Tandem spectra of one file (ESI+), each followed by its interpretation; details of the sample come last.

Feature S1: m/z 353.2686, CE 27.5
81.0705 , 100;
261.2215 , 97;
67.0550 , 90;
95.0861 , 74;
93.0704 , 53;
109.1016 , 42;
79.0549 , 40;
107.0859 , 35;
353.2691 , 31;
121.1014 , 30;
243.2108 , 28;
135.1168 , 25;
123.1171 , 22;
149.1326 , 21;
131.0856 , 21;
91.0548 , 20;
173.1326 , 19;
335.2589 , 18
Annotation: Tentatively the lipid MG 18:3 (C21H36O4, [M+H]+).
Assigned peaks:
353.2691 = C21H37O4+ (precursor)
335.2589 = C21H35O3+ (H2O lost)
261.2215 = C18H29O+ (C3H8O3 lost)
243.2108 = C18H27+
173.1326 = C13H17+
149.1326 = C11H17+
135.1168 = C10H15+
131.0856 = C10H11+
123.1171 = C9H15+
121.1014 = C9H13+
109.1016 = C8H13+
107.0859 = C8H11+
95.0861 = C7H11+
93.0704 = C7H9+
91.0548 = C7H7+
81.0705 = C6H9+
79.0549 = C6H7+
67.0550 = C5H7+

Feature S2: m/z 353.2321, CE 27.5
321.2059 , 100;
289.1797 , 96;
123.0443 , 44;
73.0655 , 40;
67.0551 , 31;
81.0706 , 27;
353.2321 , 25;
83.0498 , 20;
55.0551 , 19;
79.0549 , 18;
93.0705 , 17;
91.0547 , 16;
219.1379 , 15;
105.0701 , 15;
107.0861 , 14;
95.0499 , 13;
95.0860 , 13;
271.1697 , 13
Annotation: Ion C20H33O5+, likely [M+H]+ of C20H32O5; structure open.
Assigned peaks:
353.2321 = C20H33O5+ (precursor)
289.1797 = C18H25O3+ (C2H8O2 lost)
271.1697 = C18H23O2+ (C2H10O3 lost)
219.1379 = C14H19O2+
123.0443 = C7H7O2+
107.0861 = C8H11+
105.0701 = C8H9+
95.0860 = C7H11+
95.0499 = C6H7O+
93.0705 = C7H9+
91.0547 = C7H7+
83.0498 = C5H7O+
81.0706 = C6H9+
79.0549 = C6H7+
73.0655 = C4H9O+
67.0551 = C5H7+
55.0551 = C4H7+

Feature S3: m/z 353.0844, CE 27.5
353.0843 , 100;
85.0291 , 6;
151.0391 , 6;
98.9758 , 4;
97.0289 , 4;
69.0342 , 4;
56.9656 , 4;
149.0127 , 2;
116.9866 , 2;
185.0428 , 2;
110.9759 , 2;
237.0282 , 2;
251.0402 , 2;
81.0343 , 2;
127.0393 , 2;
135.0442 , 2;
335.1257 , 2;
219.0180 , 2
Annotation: Ion C14H18NaO9+, likely [M+Na]+ of C14H18O9; structure open.

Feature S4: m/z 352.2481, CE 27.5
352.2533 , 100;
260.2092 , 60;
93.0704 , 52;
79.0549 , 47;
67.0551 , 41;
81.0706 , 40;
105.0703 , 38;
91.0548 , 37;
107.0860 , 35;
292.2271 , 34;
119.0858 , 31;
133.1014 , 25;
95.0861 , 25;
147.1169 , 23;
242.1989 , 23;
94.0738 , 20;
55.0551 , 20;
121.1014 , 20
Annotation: Mass differences fit C2H4O2 to 292.2271. By mass alone: 147.1169 C11H15+, 133.1014 C10H13+, 121.1014 C9H13+, 119.0858 C9H11+, 107.0860 C8H11+, 105.0703 C8H9+, 95.0861 C7H11+, 93.0704 C7H9+, 91.0548 C7H7+, 81.0706 C6H9+, 79.0549 C6H7+. Often a marker: 91.0548 (benzyl or tropylium); isomers are possible. Formula: undetermined. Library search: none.

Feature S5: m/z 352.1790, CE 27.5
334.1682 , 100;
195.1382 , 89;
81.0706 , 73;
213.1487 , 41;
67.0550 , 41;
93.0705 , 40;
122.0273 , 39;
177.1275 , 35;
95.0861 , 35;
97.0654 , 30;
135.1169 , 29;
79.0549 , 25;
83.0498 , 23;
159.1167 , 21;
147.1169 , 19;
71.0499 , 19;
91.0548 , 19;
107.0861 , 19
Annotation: Ion C15H30NO6S+, likely [M+H]+ of C15H29NO6S; structure open. Likely class: Carboxylic acids and derivatives.
Assigned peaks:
213.1487 = C12H21O3+
195.1382 = C12H19O2+
177.1275 = C12H17O+
159.1167 = C12H15+
147.1169 = C11H15+
135.1169 = C10H15+
122.0273 = C3H8NO2S+
107.0861 = C8H11+
97.0654 = C6H9O+
95.0861 = C7H11+
93.0705 = C7H9+
91.0548 = C7H7+
83.0498 = C5H7O+
81.0706 = C6H9+
79.0549 = C6H7+
71.0499 = C4H7O+
67.0550 = C5H7+

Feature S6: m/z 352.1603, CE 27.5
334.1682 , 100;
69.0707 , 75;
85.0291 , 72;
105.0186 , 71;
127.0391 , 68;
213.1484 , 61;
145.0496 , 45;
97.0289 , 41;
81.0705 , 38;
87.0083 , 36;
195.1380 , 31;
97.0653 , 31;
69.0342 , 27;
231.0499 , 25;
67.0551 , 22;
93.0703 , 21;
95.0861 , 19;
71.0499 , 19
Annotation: Ion formula probably C14H26NO9+.
Assigned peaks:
213.1484 = C12H21O3+
195.1380 = C12H19O2+
145.0496 = C6H9O4+
127.0391 = C6H7O3+
105.0186 = C3H5O4+
97.0653 = C6H9O+
97.0289 = C5H5O2+
95.0861 = C7H11+
93.0703 = C7H9+
87.0083 = C3H3O3+
85.0291 = C4H5O2+
81.0705 = C6H9+
71.0499 = C4H7O+
69.0707 = C5H9+
69.0342 = C4H5O+
67.0551 = C5H7+

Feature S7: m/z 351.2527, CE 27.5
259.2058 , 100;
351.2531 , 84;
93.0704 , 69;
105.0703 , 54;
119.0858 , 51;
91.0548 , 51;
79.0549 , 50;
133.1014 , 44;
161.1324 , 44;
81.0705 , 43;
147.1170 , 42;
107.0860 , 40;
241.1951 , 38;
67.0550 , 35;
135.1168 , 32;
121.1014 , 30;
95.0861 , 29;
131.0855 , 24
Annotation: Tentatively the lipid MG 18:4 (C21H34O4, [M+H]+).
Assigned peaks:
351.2531 = C21H35O4+ (precursor)
259.2058 = C18H27O+ (C3H8O3 lost)
241.1951 = C18H25+
161.1324 = C12H17+
147.1170 = C11H15+
135.1168 = C10H15+
133.1014 = C10H13+
131.0855 = C10H11+
121.1014 = C9H13+
119.0858 = C9H11+
107.0860 = C8H11+
105.0703 = C8H9+
95.0861 = C7H11+
93.0704 = C7H9+
91.0548 = C7H7+
81.0705 = C6H9+
79.0549 = C6H7+
67.0550 = C5H7+

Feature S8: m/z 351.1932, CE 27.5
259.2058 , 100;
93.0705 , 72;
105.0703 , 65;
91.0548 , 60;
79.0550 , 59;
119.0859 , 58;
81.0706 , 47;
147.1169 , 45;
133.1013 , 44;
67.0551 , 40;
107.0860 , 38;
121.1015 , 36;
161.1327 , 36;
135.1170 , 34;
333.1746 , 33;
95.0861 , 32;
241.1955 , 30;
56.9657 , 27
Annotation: By mass alone: 161.1327 C12H17+, 147.1169 C11H15+, 135.1170 C10H15+, 133.1013 C10H13+, 121.1015 C9H13+, 119.0859 C9H11+, 107.0860 C8H11+, 105.0703 C8H9+, 95.0861 C7H11+, 93.0705 C7H9+, 91.0548 C7H7+, 81.0706 C6H9+, 79.0550 C6H7+. Often a marker: 91.0548 (benzyl or tropylium); isomers are possible. Tentative formulas, best first: C21H28NaO3+ 0.14. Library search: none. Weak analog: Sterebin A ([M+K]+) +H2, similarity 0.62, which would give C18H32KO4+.

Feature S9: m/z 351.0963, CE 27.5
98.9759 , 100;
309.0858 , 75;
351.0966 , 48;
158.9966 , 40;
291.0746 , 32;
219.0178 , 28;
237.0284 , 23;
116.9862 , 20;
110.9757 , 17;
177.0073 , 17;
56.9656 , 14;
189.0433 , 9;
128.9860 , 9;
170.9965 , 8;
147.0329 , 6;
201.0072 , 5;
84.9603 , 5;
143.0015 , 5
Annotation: Likely calcium adduct ion: CaC12H23O9+.

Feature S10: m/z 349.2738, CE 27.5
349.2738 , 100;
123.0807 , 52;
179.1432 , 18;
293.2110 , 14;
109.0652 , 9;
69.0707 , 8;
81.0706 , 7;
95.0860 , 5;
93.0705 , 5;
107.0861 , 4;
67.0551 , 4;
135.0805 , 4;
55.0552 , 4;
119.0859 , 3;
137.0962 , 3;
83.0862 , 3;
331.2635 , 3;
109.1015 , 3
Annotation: Tentatively 12,15-Epoxy-13,14-dimethyleicosa-10,12,14-trienoic acid, CCCCCc1oc(C=CCCCCCCCCC(=O)O)c(C)c1C or a related isomer (C22H36O3, [M+H]+).
Candidates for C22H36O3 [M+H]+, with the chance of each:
12,15-Epoxy-13,14-dimethyleicosa-10,12,14-trienoic acid, CCCCCc1oc(C=CCCCCCCCCC(=O)O)c(C)c1C: 0.52
none of these: 0.48
Assigned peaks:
349.2738 = C22H37O3+ (precursor)
331.2635 = C22H35O2+ (H2O lost)
293.2110 = C18H29O3+ (C4H8 lost)
179.1432 = C12H19O+
137.0962 = C9H13O+
135.0805 = C9H11O+
123.0807 = C8H11O+
119.0859 = C9H11+
109.1015 = C8H13+
109.0652 = C7H9O+
107.0861 = C8H11+
95.0860 = C7H11+
93.0705 = C7H9+
83.0862 = C6H11+
81.0706 = C6H9+
69.0707 = C5H9+
67.0551 = C5H7+
55.0552 = C4H7+

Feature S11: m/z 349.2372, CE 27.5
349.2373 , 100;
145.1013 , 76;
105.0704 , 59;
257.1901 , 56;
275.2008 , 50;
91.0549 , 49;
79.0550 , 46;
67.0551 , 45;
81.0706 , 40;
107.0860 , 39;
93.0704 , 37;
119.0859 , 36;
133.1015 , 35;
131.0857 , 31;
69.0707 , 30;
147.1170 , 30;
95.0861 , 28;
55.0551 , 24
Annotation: Tentatively the lipid MG 18:4;O (C21H34O5, [M+H-H2O]+).
Assigned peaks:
349.2373 = C21H33O4+ (precursor)
275.2008 = C18H27O2+ (C3H6O2 lost)
257.1901 = C18H25O+ (C3H8O3 lost)
147.1170 = C11H15+
145.1013 = C11H13+
133.1015 = C10H13+
131.0857 = C10H11+
119.0859 = C9H11+
107.0860 = C8H11+
105.0704 = C8H9+
95.0861 = C7H11+
93.0704 = C7H9+
91.0549 = C7H7+
81.0706 = C6H9+
79.0550 = C6H7+
69.0707 = C5H9+
67.0551 = C5H7+
55.0551 = C4H7+

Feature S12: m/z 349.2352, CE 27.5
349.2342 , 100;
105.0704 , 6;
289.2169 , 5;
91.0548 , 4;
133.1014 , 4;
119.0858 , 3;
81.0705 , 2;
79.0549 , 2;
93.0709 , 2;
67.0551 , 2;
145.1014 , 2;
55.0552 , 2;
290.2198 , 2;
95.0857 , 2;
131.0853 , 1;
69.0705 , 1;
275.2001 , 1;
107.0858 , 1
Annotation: By mass alone: 145.1014 C11H13+, 133.1014 C10H13+, 119.0858 C9H11+, 107.0858 C8H11+, 105.0704 C8H9+, 95.0857 C7H11+, 91.0548 C7H7+, 81.0705 C6H9+, 79.0549 C6H7+, 69.0705 C5H9+. Often a marker: 91.0548 (benzyl or tropylium); isomers are possible. Formula: undetermined. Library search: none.

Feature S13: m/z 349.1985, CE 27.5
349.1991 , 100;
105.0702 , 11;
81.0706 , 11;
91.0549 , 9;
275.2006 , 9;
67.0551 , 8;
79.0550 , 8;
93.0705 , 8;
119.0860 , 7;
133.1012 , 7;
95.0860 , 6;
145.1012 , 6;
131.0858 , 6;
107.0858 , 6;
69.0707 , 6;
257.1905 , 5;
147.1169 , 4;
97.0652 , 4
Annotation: Ion C18H30NaO5+, likely [M+Na]+ of C18H30O5; structure open.
Assigned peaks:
349.1991 = C18H30NaO5+ (precursor)
275.2006 = C18H27O2+ (H3NaO3 lost)
257.1905 = C18H25O+ (H5NaO4 lost)
147.1169 = C11H15+
145.1012 = C11H13+
133.1012 = C10H13+
131.0858 = C10H11+
119.0860 = C9H11+
107.0858 = C8H11+
105.0702 = C8H9+
97.0652 = C6H9O+
95.0860 = C7H11+
93.0705 = C7H9+
91.0549 = C7H7+
81.0706 = C6H9+
79.0550 = C6H7+
69.0707 = C5H9+
67.0551 = C5H7+

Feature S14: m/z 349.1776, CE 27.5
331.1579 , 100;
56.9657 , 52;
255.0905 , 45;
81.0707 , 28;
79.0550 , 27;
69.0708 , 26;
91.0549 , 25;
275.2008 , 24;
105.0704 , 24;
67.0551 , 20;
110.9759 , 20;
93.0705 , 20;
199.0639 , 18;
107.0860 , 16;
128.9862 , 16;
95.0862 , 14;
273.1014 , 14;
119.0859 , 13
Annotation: By mass alone: 119.0859 C9H11+, 107.0860 C8H11+, 105.0704 C8H9+, 95.0862 C7H11+, 93.0705 C7H9+, 91.0549 C7H7+, 79.0550 C6H7+. Often a marker: 91.0549 (benzyl or tropylium); isomers are possible. Formula: undetermined. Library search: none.

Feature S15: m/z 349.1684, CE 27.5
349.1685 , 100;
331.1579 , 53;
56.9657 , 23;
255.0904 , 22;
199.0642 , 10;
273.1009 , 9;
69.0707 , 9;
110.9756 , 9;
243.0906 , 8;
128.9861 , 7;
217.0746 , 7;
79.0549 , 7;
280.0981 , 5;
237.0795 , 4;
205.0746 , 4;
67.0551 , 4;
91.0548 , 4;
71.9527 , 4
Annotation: Likely calcium adduct ion: CaC18H29O4+.

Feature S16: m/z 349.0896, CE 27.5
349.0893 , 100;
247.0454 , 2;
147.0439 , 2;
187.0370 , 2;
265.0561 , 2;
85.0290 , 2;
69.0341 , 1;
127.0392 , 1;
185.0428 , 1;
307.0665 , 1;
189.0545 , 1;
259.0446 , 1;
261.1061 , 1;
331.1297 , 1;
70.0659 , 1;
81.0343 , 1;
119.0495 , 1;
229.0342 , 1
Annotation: Mass differences fit C6H10O5 to 187.0370. By mass alone: 127.0392 C6H7O3+, 85.0290 C4H5O2+, 70.0659 C4H8N+, 69.0341 C4H5O+. Often a marker: 70.0659 (proline immonium); isomers are possible. Formula: undetermined. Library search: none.

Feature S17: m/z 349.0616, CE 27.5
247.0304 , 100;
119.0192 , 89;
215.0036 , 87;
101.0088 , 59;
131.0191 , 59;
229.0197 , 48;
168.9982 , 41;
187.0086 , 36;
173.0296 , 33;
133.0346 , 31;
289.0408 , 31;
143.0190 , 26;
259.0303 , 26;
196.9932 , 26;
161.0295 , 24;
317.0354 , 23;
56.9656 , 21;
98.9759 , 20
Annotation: Mass differences fit C2H4O2 to 289.0408, C6H10O5 to 187.0086, C6H8O6 to 173.0296, C6H12O6 to 168.9982. Formula: undetermined. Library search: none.

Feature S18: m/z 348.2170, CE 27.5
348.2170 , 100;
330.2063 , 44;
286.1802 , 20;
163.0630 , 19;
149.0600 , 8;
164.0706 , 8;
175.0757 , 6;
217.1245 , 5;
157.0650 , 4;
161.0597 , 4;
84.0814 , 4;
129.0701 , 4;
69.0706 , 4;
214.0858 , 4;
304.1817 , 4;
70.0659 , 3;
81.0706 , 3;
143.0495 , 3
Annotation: Ion C20H30NO4+, likely [M+H]+ of C20H29NO4; structure open.
Assigned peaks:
348.2170 = C20H30NO4+ (precursor)
330.2063 = C20H28NO3+ (H2O lost)
286.1802 = C18H24NO2+ (C2H6O2 lost)
175.0757 = C11H11O2+
164.0706 = C9H10NO2+
163.0630 = C9H9NO2+•
161.0597 = C10H9O2+
157.0650 = C11H9O+
149.0600 = C9H9O2+
143.0495 = C10H7O+
129.0701 = C10H9+
84.0814 = C5H10N+
81.0706 = C6H9+
70.0659 = C4H8N+
69.0706 = C5H9+

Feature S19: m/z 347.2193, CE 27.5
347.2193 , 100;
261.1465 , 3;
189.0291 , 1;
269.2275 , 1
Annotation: Ion formula probably C19H32NaO4+.
Assigned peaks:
347.2193 = C19H32NaO4+ (precursor)
261.1465 = C14H22NaO3+ (C5H10O lost)

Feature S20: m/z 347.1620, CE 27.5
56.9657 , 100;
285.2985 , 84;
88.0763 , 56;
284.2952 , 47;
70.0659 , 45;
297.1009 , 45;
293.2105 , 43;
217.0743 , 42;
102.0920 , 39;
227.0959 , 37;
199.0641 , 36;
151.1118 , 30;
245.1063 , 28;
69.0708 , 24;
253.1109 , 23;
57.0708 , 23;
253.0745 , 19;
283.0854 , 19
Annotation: By mass alone: 151.1118 C10H15O+, 102.0920 C5H12NO+, 88.0763 C4H10NO+. Formula: undetermined. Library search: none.

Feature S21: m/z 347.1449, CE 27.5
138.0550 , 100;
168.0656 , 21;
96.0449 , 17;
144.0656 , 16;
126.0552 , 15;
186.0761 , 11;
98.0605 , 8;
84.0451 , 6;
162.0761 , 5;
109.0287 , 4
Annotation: Tentatively (NAM)-A, CC(=O)NC1C(O)OC(CO)C(O)C1OC(C)C(=O)NC(C)C(=O)O (C14H24N2O9, [M+H-H2O]+). Likely class: Organooxygen compounds.
Candidates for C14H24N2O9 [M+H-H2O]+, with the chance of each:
(NAM)-A, CC(=O)NC1C(O)OC(CO)C(O)C1OC(C)C(=O)NC(C)C(=O)O: 0.51
none of these: 0.49
Assigned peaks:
186.0761 = C8H12NO4+
168.0656 = C8H10NO3+
162.0761 = C6H12NO4+
144.0656 = C6H10NO3+
138.0550 = C7H8NO2+
126.0552 = C6H8NO2+
109.0287 = C6H5O2+
98.0605 = C5H8NO+
96.0449 = C5H6NO+
84.0451 = C4H6NO+

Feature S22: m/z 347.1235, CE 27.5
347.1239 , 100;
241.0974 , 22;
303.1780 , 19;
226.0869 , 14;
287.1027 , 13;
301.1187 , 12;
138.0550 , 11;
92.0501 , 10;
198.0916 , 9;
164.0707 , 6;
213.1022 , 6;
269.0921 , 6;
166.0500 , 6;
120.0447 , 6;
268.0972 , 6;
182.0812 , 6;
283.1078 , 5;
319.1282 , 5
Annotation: Ion C17H19N2O6+, likely [M+H]+ of C17H18N2O6; structure open.
Assigned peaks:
347.1239 = C17H19N2O6+ (precursor)
301.1187 = C16H17N2O4+ (CH2O2 lost)
287.1027 = C15H15N2O4+ (C2H4O2 lost)
283.1078 = C16H15N2O3+ (CH2O2 + H2O lost)
269.0921 = C15H13N2O3+ (C2H6O3 lost)
268.0972 = C16H14NO3+ (CH5NO3 lost)
241.0974 = C14H13N2O2+
226.0869 = C14H12NO2+
213.1022 = C13H13N2O+
198.0916 = C13H12NO+
182.0812 = C9H12NO3+
166.0500 = C8H8NO3+
164.0707 = C9H10NO2+
138.0550 = C7H8NO2+
120.0447 = C7H6NO+
92.0501 = C6H6N+

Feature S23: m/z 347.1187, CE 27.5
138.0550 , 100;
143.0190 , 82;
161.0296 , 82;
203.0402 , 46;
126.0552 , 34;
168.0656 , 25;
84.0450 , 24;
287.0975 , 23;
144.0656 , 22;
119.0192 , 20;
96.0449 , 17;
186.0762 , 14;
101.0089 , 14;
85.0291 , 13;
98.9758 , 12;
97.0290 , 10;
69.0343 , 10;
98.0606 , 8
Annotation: Mass differences fit C2H4O2 to 287.0975. By mass alone: 168.0656 C8H10NO3+, 144.0656 C6H10NO3+, 138.0550 C7H8NO2+, 126.0552 C6H8NO2+, 98.0606 C5H8NO+, 97.0290 C5H5O2+, 96.0449 C5H6NO+, 85.0291 C4H5O2+, 84.0450 C4H6NO+. Often a marker: 84.0450 (glutamate or glutamine fragment); isomers are possible. Formula: undetermined. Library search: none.

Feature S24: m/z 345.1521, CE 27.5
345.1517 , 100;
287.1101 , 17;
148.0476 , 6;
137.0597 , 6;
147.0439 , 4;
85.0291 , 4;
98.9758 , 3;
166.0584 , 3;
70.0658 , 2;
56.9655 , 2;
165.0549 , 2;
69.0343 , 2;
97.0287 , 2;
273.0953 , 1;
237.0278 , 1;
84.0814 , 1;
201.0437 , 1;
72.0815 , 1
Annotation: By mass alone: 97.0287 C5H5O2+, 85.0291 C4H5O2+, 84.0814 C5H10N+, 70.0658 C4H8N+. Formula: undetermined. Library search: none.

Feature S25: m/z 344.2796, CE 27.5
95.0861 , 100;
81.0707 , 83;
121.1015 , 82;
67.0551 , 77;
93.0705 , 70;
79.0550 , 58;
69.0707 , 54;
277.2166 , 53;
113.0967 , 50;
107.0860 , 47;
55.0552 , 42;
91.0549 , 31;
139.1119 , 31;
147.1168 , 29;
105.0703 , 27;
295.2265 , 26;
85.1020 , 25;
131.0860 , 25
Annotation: Ion C19H38NO4+, likely [M+NH4]+ of C19H34O4; structure open.
Assigned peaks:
277.2166 = C18H29O2+ (CH9NO2 lost)
147.1168 = C11H15+
139.1119 = C9H15O+
131.0860 = C10H11+
121.1015 = C9H13+
113.0967 = C7H13O+
107.0860 = C8H11+
105.0703 = C8H9+
95.0861 = C7H11+
93.0705 = C7H9+
91.0549 = C7H7+
85.1020 = C6H13+
81.0707 = C6H9+
79.0550 = C6H7+
69.0707 = C5H9+
67.0551 = C5H7+
55.0552 = C4H7+

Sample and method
Species named by the depositors: Boehmeria nivea
Mass spectrometer: Q Exactive
Study: Reference metabolome of Boehmeria nivea, several tissues, redundant spectra removed
